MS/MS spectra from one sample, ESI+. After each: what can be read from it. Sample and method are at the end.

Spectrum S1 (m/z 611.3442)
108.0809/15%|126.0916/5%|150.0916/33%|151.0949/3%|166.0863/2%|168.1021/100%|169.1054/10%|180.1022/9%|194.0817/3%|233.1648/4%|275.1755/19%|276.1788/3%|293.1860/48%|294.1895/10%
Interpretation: Ion formula probably C33H47N4O7+. Class: Tetrapyrroles and derivatives. RT = 236 s.
Annotated peaks: 108.0809 = C7H10N+ | 126.0916 = C7H12NO+ | 150.0916 = C9H12NO+ | 168.1021 = C9H14NO2+ | 180.1022 = C10H14NO2+ | 275.1755 = C16H23N2O2+ | 293.1860 = C16H25N2O3+

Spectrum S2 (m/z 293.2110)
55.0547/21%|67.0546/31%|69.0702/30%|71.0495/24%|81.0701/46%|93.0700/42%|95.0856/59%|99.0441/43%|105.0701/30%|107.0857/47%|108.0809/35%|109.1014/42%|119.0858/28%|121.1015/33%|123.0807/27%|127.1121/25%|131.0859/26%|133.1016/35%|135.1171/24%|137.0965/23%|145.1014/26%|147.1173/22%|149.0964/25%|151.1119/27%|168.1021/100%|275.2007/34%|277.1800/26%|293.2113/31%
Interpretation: The ion is C18H29O3+. RT = 236 s.
Annotated peaks: 55.0547 = C4H7+ | 67.0546 = C5H7+ | 69.0702 = C5H9+ | 71.0495 = C4H7O+ | 81.0701 = C6H9+ | 93.0700 = C7H9+ | 95.0856 = C7H11+ | 99.0441 = C5H7O2+ | 105.0701 = C8H9+ | 107.0857 = C8H11+ | 109.1014 = C8H13+ | 119.0858 = C9H11+ | 121.1015 = C9H13+ | 123.0807 = C8H11O+ | 127.1121 = C8H15O+ | 131.0859 = C10H11+ | 133.1016 = C10H13+ | 135.1171 = C10H15+ | 137.0965 = C9H13O+ | 145.1014 = C11H13+ | 147.1173 = C11H15+ | 149.0964 = C10H13O+ | 151.1119 = C10H15O+ | 275.2007 = C18H27O2+ (H2O lost) | 277.1800 = C17H25O3+ (CH4 lost) | 293.2113 = precursor

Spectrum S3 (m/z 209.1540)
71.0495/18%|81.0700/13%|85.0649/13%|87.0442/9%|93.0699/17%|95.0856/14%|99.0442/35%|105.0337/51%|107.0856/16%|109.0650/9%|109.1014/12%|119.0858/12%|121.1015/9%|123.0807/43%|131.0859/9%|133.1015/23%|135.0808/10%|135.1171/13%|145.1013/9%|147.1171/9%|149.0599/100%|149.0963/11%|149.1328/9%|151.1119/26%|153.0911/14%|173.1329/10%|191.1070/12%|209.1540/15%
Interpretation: C13H21O2+; most likely C13H20O2 as [M+H]+. No structure assigned. RT = 238 s.
Annotated peaks: 71.0495 = C4H7O+ | 81.0700 = C6H9+ | 85.0649 = C5H9O+ | 87.0442 = C4H7O2+ | 93.0699 = C7H9+ | 95.0856 = C7H11+ | 99.0442 = C5H7O2+ | 105.0337 = C7H5O+ | 107.0856 = C8H11+ | 109.0650 = C7H9O+ | 109.1014 = C8H13+ | 119.0858 = C9H11+ (C4H10O2 lost) | 121.1015 = C9H13+ (C4H8O2 lost) | 123.0807 = C8H11O+ (C5H10O lost) | 131.0859 = C10H11+ (C3H10O2 lost) | 133.1015 = C10H13+ (C3H8O2 lost) | 135.0808 = C9H11O+ (C4H10O lost) | 135.1171 = C10H15+ (C3H6O2 lost) | 145.1013 = C11H13+ (C2H8O2 lost) | 147.1171 = C11H15+ (C2H6O2 lost) | 149.0963 = C10H13O+ (C3H8O lost) | 149.1328 = C11H17+ (C2H4O2 lost) | 151.1119 = C10H15O+ (C3H6O lost) | 153.0911 = C9H13O2+ (C4H8 lost) | 173.1329 = C13H17+ (2 H2O lost) | 209.1540 = precursor
Structure candidates for C13H20O2 [M+H]+, most likely first: CC(=O)C=CC12OC1(C)CCCC2(C)C: 0.12 | CC1=CC(=O)CC(C)(C)C1C=CC(C)O: 0.06 | none of these: 0.82

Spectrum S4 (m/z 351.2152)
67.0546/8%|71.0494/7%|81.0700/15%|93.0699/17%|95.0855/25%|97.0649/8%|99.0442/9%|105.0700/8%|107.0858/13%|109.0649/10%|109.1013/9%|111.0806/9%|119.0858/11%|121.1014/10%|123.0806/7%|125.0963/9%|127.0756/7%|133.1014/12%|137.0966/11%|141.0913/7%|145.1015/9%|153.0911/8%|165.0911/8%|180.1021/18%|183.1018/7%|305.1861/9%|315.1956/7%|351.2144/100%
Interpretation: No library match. No formula scored well. Losses from the precursor: 2 H2O to 315.1956. By mass alone: 145.1015 C11H13+, 141.0913 C8H13O2+, 137.0966 C9H13O+, 133.1014 C10H13+, 127.0756 C7H11O2+, 125.0963 C8H13O+, 123.0806 C8H11O+, 121.1014 C9H13+, 119.0858 C9H11+, 111.0806 C7H11O+, 109.1013 C8H13+, 109.0649 C7H9O+, 107.0858 C8H11+, 105.0700 C8H9+, 99.0442 C5H7O2+, 97.0649 C6H9O+, 95.0855 C7H11+, 93.0699 C7H9+, 81.0700 C6H9+, 71.0494 C4H7O+, 67.0546 C5H7+. RT = 238 s

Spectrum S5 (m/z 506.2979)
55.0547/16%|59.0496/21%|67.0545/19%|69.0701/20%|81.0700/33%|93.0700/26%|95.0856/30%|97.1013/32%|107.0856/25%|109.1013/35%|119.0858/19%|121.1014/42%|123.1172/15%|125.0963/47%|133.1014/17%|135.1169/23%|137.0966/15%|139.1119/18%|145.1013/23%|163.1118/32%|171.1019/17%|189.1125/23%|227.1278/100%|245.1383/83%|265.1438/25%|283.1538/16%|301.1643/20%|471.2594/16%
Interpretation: Ion formula probably C24H44NO10+. RT = 239 s.
Annotated peaks: 55.0547 = C4H7+ | 59.0496 = C3H7O+ | 67.0545 = C5H7+ | 69.0701 = C5H9+ | 81.0700 = C6H9+ | 93.0700 = C7H9+ | 95.0856 = C7H11+ | 97.1013 = C7H13+ | 107.0856 = C8H11+ | 109.1013 = C8H13+ | 119.0858 = C9H11+ | 121.1014 = C9H13+ | 123.1172 = C9H15+ | 125.0963 = C8H13O+ | 133.1014 = C10H13+ | 135.1169 = C10H15+ | 137.0966 = C9H13O+ | 139.1119 = C9H15O+ | 145.1013 = C11H13+ | 163.1118 = C11H15O+ | 171.1019 = C9H15O3+ | 189.1125 = C9H17O4+ | 227.1278 = C12H19O4+ | 245.1383 = C12H21O5+ | 265.1438 = C15H21O4+ | 283.1538 = C15H23O5+ | 301.1643 = C15H25O6+ | 471.2594 = C24H39O9+ (H2O + NH3 lost)

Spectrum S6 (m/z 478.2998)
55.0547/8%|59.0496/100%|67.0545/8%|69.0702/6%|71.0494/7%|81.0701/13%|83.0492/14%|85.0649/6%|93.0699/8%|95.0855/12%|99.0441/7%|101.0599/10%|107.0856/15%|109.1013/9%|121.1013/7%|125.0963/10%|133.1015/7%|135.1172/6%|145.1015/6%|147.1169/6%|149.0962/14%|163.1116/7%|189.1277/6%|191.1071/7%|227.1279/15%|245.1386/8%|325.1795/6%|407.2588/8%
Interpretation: Ion formula probably C23H44NO9+. Another ion of the same compound would help confirm this. RT = 239 s.
Annotated peaks: 55.0547 = C4H7+ | 59.0496 = C3H7O+ | 67.0545 = C5H7+ | 69.0702 = C5H9+ | 71.0494 = C4H7O+ | 81.0701 = C6H9+ | 83.0492 = C5H7O+ | 85.0649 = C5H9O+ | 93.0699 = C7H9+ | 95.0855 = C7H11+ | 99.0441 = C5H7O2+ | 101.0599 = C5H9O2+ | 107.0856 = C8H11+ | 109.1013 = C8H13+ | 121.1013 = C9H13+ | 125.0963 = C8H13O+ | 133.1015 = C10H13+ | 135.1172 = C10H15+ | 145.1015 = C11H13+ | 147.1169 = C11H15+ | 149.0962 = C10H13O+ | 163.1116 = C11H15O+ | 189.1277 = C13H17O+ | 191.1071 = C12H15O2+ | 227.1279 = C12H19O4+ | 245.1386 = C12H21O5+

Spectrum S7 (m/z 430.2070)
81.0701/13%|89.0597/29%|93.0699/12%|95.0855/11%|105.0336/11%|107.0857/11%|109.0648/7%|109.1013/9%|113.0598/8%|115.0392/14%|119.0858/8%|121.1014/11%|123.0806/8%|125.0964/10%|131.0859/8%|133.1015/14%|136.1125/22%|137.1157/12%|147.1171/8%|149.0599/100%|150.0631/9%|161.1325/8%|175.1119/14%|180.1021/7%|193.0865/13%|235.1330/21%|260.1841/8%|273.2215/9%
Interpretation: The ion is C20H32NO9+. This scan alone may not settle the call. RT = 239 s.
Annotated peaks: 81.0701 = C6H9+ | 89.0597 = C4H9O2+ | 93.0699 = C7H9+ | 95.0855 = C7H11+ | 105.0336 = C7H5O+ | 107.0857 = C8H11+ | 109.0648 = C7H9O+ | 109.1013 = C8H13+ | 113.0598 = C6H9O2+ | 115.0392 = C5H7O3+ | 119.0858 = C9H11+ | 121.1014 = C9H13+ | 123.0806 = C8H11O+ | 125.0964 = C8H13O+ | 131.0859 = C10H11+ | 133.1015 = C10H13+ | 147.1171 = C11H15+ | 149.0599 = C9H9O2+ | 161.1325 = C12H17+ | 175.1119 = C12H15O+ | 180.1021 = C10H14NO2+ | 193.0865 = C11H13O3+ | 235.1330 = C14H19O3+

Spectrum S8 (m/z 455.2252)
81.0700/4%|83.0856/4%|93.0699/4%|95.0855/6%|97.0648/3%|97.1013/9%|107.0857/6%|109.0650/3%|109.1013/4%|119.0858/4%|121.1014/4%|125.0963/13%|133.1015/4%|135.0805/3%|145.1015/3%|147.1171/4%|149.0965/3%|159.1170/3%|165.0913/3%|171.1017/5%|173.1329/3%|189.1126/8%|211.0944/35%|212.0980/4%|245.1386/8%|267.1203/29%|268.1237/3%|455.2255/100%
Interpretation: Ion formula probably C21H36NaO9+. RT = 240 s.
Annotated peaks: 81.0700 = C6H9+ | 83.0856 = C6H11+ | 93.0699 = C7H9+ | 95.0855 = C7H11+ | 97.0648 = C6H9O+ | 97.1013 = C7H13+ | 107.0857 = C8H11+ | 109.0650 = C7H9O+ | 109.1013 = C8H13+ | 119.0858 = C9H11+ | 121.1014 = C9H13+ | 125.0963 = C8H13O+ | 133.1015 = C10H13+ | 135.0805 = C9H11O+ | 145.1015 = C11H13+ | 147.1171 = C11H15+ | 149.0965 = C10H13O+ | 159.1170 = C12H15+ | 165.0913 = C10H13O2+ | 171.1017 = C9H15O3+ | 173.1329 = C13H17+ | 189.1126 = C9H17O4+ | 211.0944 = C9H16NaO4+ | 245.1386 = C12H21O5+ | 267.1203 = C12H20NaO5+ | 455.2255 = precursor

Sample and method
Organism or sample type: Homo sapiens
Mass spectrometer: Q Exactive
Study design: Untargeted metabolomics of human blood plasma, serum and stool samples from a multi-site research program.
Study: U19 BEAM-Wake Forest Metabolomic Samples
